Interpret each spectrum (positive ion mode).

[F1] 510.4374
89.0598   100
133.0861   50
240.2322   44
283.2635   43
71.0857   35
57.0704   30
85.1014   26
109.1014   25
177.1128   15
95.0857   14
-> Small ions: 133.0861 C6H13O3+, 89.0598 C4H9O2+, 85.1014 C6H13+, 71.0857 C5H11+, 57.0704 C4H9+. Often a marker: 133.0861 (polyethylene glycol unit), 89.0598 (polyethylene glycol unit); isomers are possible. Retention 7.0 min.

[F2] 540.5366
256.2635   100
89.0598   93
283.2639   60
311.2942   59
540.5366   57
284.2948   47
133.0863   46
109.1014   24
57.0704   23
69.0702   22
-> Fragments: 283.2639 C18H35O2+, 256.2635 C16H34NO+. Tentative composition C34H70NO3+. Estimated probability 0.86. Retention 7.2 min.

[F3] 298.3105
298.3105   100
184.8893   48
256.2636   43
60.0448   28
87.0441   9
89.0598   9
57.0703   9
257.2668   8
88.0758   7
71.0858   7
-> Fragments: 256.2636 C16H34NO+, 60.0448 C2H6NO+. C19H40NO+; most likely C19H39NO as [M+H]+. No structure assigned. Estimated probability 0.95. Retention 7.1 min.
Chance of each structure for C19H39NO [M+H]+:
Hexadecanoic acid propylamide, CCCCCCCCCCCCCCCC(=O)NCCC (38%)
Palmitoylisopropylamide, CCCCCCCCCCCCCCCC(=O)NC(C)C (6%)
none of these (56%)

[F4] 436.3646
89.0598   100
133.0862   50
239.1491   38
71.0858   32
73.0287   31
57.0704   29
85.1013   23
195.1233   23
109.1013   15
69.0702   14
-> Fragments: 239.1491 C10H23O6+, 73.0287 C3H5O2+, 71.0858 C5H11+, 57.0704 C4H9+. C23H50NO6+; most likely C23H46O6 as [M+NH4]+. No structure assigned. Class: Carboxylic acids and derivatives. Estimated probability 0.84. Retention 7.1 min.
Chance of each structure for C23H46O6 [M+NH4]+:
CCCCCCCCCCCCCCOCCOCCOCCOCCOC=O (in silico) (21%)
none of these (79%)

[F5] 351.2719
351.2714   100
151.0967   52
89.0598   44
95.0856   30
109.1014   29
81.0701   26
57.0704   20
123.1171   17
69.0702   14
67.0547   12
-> Small ions: 151.0967 C6H15O4+, 109.1014 C8H13+, 95.0856 C7H11+, 89.0598 C4H9O2+, 81.0701 C6H9+. Often a marker: 89.0598 (polyethylene glycol unit); isomers are possible. Retention 6.8 min.

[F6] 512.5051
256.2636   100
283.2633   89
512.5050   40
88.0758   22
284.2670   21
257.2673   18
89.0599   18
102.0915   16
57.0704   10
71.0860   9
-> Tentative composition C32H66NO3+. A better scan would help confirm this. Estimated probability 0.57. Retention 6.8 min.

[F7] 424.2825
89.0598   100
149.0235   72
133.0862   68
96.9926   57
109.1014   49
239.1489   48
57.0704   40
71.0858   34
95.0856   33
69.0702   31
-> Ranked ion formulas (unconfirmed): C20H43NO6P+ (96% of fragment height). The first would be C20H42NO6P as [M+H]+. If C20H43NO6P+: peaks explained: 149.0235 C8H5O3+, 133.0862 C6H13O3+, 89.0598 C4H9O2+. Retention 6.9 min.

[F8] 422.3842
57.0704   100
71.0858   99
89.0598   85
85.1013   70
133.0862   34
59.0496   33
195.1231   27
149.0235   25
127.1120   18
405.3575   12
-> Fragments: 195.1231 C8H19O5+, 127.1120 C8H15O+, 85.1013 C6H13+, 71.0858 C5H11+, 59.0496 C3H7O+, 57.0704 C4H9+. [M+NH4]+ of C23H48O5; a weak lead is 2-[2-[2-(2-pentadecoxyethoxy)ethoxy]ethoxy]ethanol, CCCCCCCCCCCCCCCOCCOCCOCCOCCO or something close to it. Class: Organooxygen compounds. Estimated probability 0.52. Retention 7.0 min.
Chance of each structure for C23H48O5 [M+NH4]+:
2-[2-[2-(2-pentadecoxyethoxy)ethoxy]ethoxy]ethanol, CCCCCCCCCCCCCCCOCCOCCOCCOCCO (38%)
none of these (62%)

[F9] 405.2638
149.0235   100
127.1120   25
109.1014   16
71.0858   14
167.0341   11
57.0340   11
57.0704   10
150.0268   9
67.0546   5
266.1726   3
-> Assigned ions: 149.0235 C8H5O3+, 127.1120 C8H15O+, 109.1014 C8H13+, 71.0858 C5H11+. C24H37O5+; most likely C24H36O5 as [M+H]+. No structure assigned. Estimated probability 0.70. Retention 6.9 min.

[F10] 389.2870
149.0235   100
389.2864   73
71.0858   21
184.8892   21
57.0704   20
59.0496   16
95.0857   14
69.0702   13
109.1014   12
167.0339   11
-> Small ions: 95.0857 C7H11+, 71.0858 C5H11+, 69.0702 C5H9+, 59.0496 C3H7O+, 57.0704 C4H9+. Retention 7.2 min.

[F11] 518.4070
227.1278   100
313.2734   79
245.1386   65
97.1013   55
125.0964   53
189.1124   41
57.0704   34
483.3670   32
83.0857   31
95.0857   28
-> Fragments: 313.2734 C19H37O3+, 245.1386 C12H21O5+, 227.1278 C12H19O4+. Tentative composition C28H56NO7+. Retention 7.1 min.

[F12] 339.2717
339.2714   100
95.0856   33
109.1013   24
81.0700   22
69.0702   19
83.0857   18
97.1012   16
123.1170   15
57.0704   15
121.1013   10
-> Ranked ion formulas (unconfirmed): C21H39OS+ (97% of fragment height). If C21H39OS+: main product ions: 109.1013 C8H13+, 95.0856 C7H11+, 81.0700 C6H9+, 69.0702 C5H9+. Retention 6.9 min.

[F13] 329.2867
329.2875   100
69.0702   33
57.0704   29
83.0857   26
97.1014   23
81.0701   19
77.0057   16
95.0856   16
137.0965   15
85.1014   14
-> Small ions: 97.1014 C7H13+, 83.0857 C6H11+, 81.0701 C6H9+, 69.0702 C5H9+, 57.0704 C4H9+. Retention 7.1 min.

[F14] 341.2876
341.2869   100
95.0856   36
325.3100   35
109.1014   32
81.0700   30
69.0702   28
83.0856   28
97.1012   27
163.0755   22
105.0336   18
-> Small ions: 109.1014 C8H13+, 95.0856 C7H11+, 83.0856 C6H11+, 81.0700 C6H9+, 69.0702 C5H9+. Retention 7.0 min.

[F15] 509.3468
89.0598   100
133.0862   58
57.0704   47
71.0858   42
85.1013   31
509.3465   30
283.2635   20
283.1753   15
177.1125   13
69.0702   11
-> Ranked ion formulas (unconfirmed): C29H49O7+ (97% of fragment height). Small ions: 133.0862 C6H13O3+, 89.0598 C4H9O2+, 85.1013 C6H13+, 71.0858 C5H11+, 57.0704 C4H9+. Often a marker: 133.0862 (polyethylene glycol unit), 89.0598 (polyethylene glycol unit); isomers are possible. Retention 6.9 min.

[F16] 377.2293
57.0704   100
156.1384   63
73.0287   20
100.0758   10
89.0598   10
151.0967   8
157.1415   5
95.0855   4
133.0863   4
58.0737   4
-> Ranked ion formulas (unconfirmed): C17H33N2O7+ (89% of fragment height). Small ions: 156.1384 C9H18NO+, 100.0758 C5H10NO+, 89.0598 C4H9O2+, 73.0287 C3H5O2+, 57.0704 C4H9+. Retention 6.8 min.

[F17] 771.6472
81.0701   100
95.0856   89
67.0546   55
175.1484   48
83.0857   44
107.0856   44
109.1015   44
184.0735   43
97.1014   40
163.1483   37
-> Small ions: 107.0856 C8H11+, 95.0856 C7H11+, 83.0857 C6H11+, 81.0701 C6H9+, 67.0546 C5H7+. Retention 7.0 min.

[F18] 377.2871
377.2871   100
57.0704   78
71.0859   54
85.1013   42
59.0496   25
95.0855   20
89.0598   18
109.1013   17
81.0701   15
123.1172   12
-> Small ions: 95.0855 C7H11+, 85.1013 C6H13+, 71.0859 C5H11+, 59.0496 C3H7O+, 57.0704 C4H9+. Retention 7.1 min.

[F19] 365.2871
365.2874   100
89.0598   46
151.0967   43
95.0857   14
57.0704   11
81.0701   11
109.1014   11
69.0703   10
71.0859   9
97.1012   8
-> Small ions: 151.0967 C6H15O4+, 95.0857 C7H11+, 89.0598 C4H9O2+, 81.0701 C6H9+, 57.0704 C4H9+. Often a marker: 89.0598 (polyethylene glycol unit); isomers are possible. Retention 7.0 min.

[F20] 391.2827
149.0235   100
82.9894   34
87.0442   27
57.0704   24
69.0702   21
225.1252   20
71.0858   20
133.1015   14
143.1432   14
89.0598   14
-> Small ions: 133.1015 C10H13+, 87.0442 C4H7O2+, 71.0858 C5H11+, 69.0702 C5H9+, 57.0704 C4H9+. Retention 7.0 min.

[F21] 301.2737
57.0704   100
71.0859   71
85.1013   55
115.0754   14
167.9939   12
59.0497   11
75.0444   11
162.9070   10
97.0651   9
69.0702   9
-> Peaks explained: 71.0859 C5H11+, 57.0704 C4H9+. C18H37O3+; most likely C18H36O3 as [M+H]+. No structure assigned. Estimated probability 0.87. Retention 6.9 min.

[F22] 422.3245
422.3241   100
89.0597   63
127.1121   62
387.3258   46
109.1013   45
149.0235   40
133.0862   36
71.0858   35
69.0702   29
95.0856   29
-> C23H45NNaO4+; most likely C23H45NO4 as [M+Na]+. No structure assigned. Another ion of the same compound would help confirm this. Estimated probability 0.71. Retention 7.2 min.

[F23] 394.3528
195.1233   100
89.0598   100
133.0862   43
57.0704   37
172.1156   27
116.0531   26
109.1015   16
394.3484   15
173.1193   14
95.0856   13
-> Peaks explained: 195.1233 C8H19O5+, 109.1015 C8H13+, 95.0856 C7H11+, 57.0704 C4H9+. C21H48NO5+; most likely C21H44O5 as [M+NH4]+. No structure assigned. Estimated probability 0.89. Retention 7.0 min.
Chance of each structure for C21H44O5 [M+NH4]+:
2-[2-[2-(2-tridecoxyethoxy)ethoxy]ethoxy]ethanol, CCCCCCCCCCCCCOCCOCCOCCOCCO (13%)
2-[2-[2-(2-tridecan-7-yloxyethoxy)ethoxy]ethoxy]ethanol, CCCCCCC(CCCCCC)OCCOCCOCCOCCO (6%)
CCCCCCCCCCCC(C)OCCOCCOCCOCCO (in silico) (4%)
none of these (77%)

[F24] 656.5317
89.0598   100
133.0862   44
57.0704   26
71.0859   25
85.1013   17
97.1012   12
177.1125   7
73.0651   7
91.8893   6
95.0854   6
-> Main product ions: 85.1013 C6H13+, 71.0859 C5H11+, 57.0704 C4H9+. Likely CCCCCCCCCCCCCCCCOCCOCCOCCOCCOCCOCCOCCOCCOCCO or a close isomer (C34H70O10, [M+NH4]+). Class: Organooxygen compounds. Estimated probability 0.70. Retention 7.2 min.
Chance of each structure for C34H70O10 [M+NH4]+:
CCCCCCCCCCCCCCCCOCCOCCOCCOCCOCCOCCOCCOCCOCCO (70%)
none of these (30%)

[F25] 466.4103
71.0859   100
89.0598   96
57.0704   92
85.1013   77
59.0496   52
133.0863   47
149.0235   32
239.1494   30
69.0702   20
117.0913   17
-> Peaks explained: 85.1013 C6H13+, 71.0859 C5H11+, 59.0496 C3H7O+, 57.0704 C4H9+. [M+NH4]+ of C25H52O6; a weak lead is CCCCCCCCCCCCCCCOCCOCCOCCOCCOCCO or something close to it. Estimated probability 0.50. Retention 6.9 min.
Chance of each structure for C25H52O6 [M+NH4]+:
CCCCCCCCCCCCCCCOCCOCCOCCOCCOCCO (12%)
CCCCCCCCCCCCCOCC(C)OCC(C)OCCOCCOCCO (5%)
none of these (83%)

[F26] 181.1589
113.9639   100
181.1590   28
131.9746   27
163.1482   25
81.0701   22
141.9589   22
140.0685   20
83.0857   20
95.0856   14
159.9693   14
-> Peaks explained: 163.1482 C12H19+, 81.0701 C6H9+. Composition C12H21O+; not identified further. Much of the strong signal is not assigned to this ion. Retention 7.0 min.

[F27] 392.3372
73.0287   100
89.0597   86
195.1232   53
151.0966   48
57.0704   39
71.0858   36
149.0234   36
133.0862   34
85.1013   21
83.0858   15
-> Assigned ions: 195.1232 C8H19O5+, 151.0966 C6H15O4+, 73.0287 C3H5O2+. C21H46NO5+; most likely C21H42O5 as [M+NH4]+. No structure assigned. Estimated probability 0.74. Retention 7.2 min.
Chance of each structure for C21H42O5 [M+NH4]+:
CCCCCCCCCCCCCCOCCOCCOCCOC=O (in silico) (19%)
none of these (81%)

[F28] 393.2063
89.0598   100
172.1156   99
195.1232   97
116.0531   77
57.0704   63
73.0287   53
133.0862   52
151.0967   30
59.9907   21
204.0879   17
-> Ranked ion formulas (unconfirmed): C17H33N2O6S+ (91% of fragment height). Small ions: 151.0967 C6H15O4+, 133.0862 C6H13O3+, 89.0598 C4H9O2+, 73.0287 C3H5O2+, 57.0704 C4H9+. Often a marker: 133.0862 (polyethylene glycol unit), 89.0598 (polyethylene glycol unit); isomers are possible. Retention 7.1 min.

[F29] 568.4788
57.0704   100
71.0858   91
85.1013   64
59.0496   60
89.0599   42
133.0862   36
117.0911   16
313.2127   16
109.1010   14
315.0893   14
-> Assigned ions: 117.0911 C6H13O2+, 109.1010 C8H13+, 85.1013 C6H13+, 71.0858 C5H11+, 59.0496 C3H7O+, 57.0704 C4H9+. [M+NH4]+ of C30H62O8; a weak lead is CCCCCCCCCCCCOCC(C)OCC(C)OCC(C)OCC(C)OCCOCCOCCO or something close to it. Estimated probability 0.51. Retention 7.1 min.
Chance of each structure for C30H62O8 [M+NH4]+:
CCCCCCCCCCCCOCC(C)OCC(C)OCC(C)OCC(C)OCCOCCOCCO (21%)
CCCCCCCCCCCCCOCC(C)OCC(C)OCC(C)OCCOCCOCCOCCO (14%)
none of these (65%)

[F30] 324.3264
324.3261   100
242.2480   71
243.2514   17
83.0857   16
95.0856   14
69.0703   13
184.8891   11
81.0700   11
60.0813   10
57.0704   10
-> Peaks explained: 242.2480 C15H32NO+, 83.0857 C6H11+. Tentative composition C21H42NO+. Estimated probability 0.81. Retention 7.1 min.

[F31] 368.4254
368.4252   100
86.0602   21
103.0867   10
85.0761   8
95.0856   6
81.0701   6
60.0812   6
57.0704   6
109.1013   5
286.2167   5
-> Small ions: 103.0867 C4H11N2O+, 95.0856 C7H11+, 86.0602 C4H8NO+, 85.0761 C4H9N2+, 81.0701 C6H9+. Retention 6.7 min.

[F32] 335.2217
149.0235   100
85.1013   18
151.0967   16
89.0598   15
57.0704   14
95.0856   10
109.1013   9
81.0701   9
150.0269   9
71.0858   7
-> Peaks explained: 149.0235 C8H5O3+, 85.1013 C6H13+. C20H31O4+; most likely C20H30O4 as [M+H]+. No structure assigned. Estimated probability 0.86. Retention 6.8 min.

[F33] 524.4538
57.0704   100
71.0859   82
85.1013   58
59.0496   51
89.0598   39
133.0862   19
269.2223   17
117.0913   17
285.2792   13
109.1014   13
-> Small ions: 89.0598 C4H9O2+, 85.1013 C6H13+, 71.0859 C5H11+, 59.0496 C3H7O+, 57.0704 C4H9+. Often a marker: 89.0598 (polyethylene glycol unit); isomers are possible. Retention 7.1 min.

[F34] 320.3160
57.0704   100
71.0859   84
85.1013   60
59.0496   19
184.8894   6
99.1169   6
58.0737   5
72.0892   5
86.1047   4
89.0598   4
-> Main product ions: 85.1013 C6H13+, 71.0859 C5H11+, 57.0704 C4H9+. C18H42NO3+; most likely C18H38O3 as [M+NH4]+. No structure assigned. Estimated probability 0.86. Retention 6.8 min.
Chance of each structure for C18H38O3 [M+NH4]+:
1-(1-dodecoxypropan-2-yloxy)propan-2-ol, CCCCCCCCCCCCOCC(C)OCC(C)O (24%)
none of these (76%)

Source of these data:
Acquired on: Q Exactive
Run type: blank
Dataset: Mono-Colonized GF Reporter Mice
